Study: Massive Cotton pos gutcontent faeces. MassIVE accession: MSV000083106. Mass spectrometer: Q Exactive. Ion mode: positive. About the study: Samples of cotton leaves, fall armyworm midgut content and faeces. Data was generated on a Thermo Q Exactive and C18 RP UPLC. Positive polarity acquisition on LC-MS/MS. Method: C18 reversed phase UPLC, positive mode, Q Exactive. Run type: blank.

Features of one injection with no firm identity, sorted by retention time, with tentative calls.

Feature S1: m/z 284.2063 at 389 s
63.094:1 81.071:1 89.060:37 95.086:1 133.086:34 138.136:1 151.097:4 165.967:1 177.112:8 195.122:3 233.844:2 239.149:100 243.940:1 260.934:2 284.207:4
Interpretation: Tentatively 3,6,9,12,15-Pentaoxaheptadecan-1-ol, CCOCCOCCOCCOCCOCCO (C12H26O6, [M+NH4]+). Class: Organooxygen compounds.
Peaks:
- 89.060 = C4H9O2+
- 133.086 = C6H13O3+
- 239.149 = C10H23O6+ loss of C2H7N
- 284.207 = precursor
Possible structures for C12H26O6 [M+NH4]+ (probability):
- 3,6,9,12,15-Pentaoxaheptadecan-1-ol, CCOCCOCCOCCOCCOCCO: 0.54
- not listed: 0.46

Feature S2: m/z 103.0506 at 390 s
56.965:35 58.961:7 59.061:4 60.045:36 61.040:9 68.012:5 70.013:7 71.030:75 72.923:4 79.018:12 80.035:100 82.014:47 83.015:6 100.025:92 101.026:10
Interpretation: Ion formula probably C3H7N2O2+. This spectrum alone may not be enough to confirm it. Some main peaks are unassigned, so the spectrum may be mixed.

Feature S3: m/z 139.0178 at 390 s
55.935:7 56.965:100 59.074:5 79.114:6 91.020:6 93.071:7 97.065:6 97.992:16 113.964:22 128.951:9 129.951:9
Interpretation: Likely inorganic or metal-containing ion.

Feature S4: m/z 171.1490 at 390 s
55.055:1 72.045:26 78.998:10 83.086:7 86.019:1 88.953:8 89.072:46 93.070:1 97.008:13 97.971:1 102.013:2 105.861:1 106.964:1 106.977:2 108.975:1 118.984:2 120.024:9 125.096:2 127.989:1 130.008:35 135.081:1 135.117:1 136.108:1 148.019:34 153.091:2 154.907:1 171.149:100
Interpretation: Tentatively 3-Cyclohexyl-1,1-dimethylurea, CN(C)C(=O)NC1CCCCC1 (C9H18N2O, [M+H]+).

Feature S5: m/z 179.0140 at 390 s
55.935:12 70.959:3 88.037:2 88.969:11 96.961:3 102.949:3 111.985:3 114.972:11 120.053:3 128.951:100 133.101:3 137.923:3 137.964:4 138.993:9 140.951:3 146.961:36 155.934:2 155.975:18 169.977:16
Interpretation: Likely inorganic or metal-containing ion.

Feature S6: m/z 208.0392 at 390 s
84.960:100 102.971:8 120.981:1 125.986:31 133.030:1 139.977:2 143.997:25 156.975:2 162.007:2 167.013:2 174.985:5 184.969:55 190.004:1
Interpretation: Reads as calcium adduct ion (CaC7H10N3O2+).

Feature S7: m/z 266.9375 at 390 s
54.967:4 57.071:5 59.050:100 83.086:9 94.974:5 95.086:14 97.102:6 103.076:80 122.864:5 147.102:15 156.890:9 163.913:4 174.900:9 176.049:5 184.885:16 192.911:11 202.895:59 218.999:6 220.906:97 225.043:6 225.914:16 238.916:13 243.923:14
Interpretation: Likely inorganic or metal-containing ion. This scan alone may not settle the call.

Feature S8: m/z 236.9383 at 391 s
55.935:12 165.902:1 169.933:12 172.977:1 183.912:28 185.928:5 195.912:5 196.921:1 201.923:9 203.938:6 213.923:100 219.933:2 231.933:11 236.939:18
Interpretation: Likely inorganic or metal-containing ion.

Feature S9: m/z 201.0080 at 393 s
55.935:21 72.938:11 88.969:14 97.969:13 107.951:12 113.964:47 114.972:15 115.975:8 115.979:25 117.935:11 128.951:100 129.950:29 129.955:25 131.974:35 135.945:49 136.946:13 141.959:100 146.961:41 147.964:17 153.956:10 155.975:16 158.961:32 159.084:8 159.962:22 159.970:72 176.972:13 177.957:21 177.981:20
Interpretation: Likely inorganic or metal-containing ion.

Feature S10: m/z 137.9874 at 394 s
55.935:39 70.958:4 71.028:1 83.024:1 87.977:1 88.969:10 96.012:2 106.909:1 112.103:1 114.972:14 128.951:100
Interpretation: Likely inorganic or metal-containing ion.

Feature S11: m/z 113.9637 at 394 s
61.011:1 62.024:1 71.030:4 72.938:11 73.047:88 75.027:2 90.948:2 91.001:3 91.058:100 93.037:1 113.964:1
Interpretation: Reads as iron adduct ion (FeC2H4NO+). This scan alone may not settle the call.

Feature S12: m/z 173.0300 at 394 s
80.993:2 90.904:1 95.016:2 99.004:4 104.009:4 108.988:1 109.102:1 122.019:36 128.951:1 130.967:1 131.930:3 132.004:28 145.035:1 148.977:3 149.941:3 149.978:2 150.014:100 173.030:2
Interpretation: Likely inorganic or metal-containing ion. This scan alone may not settle the call.

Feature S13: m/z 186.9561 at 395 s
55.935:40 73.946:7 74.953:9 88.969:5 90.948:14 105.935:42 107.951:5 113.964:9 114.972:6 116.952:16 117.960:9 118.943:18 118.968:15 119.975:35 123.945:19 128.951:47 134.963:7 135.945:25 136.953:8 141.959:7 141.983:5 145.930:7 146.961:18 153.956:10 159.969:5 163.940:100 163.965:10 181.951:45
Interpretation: Likely inorganic or metal-containing ion.

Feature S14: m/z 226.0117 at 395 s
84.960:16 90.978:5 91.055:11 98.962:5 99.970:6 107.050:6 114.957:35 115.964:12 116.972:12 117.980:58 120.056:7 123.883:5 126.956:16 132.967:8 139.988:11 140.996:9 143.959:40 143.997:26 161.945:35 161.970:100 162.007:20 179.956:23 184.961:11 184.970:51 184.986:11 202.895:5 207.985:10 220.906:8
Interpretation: Likely inorganic or metal-containing ion.

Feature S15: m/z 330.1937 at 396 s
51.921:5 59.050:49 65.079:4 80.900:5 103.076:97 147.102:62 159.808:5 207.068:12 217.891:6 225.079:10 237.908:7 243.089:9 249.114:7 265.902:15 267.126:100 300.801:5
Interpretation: Small ions: 103.076 C5H11O2+, 59.050 C3H7O+.
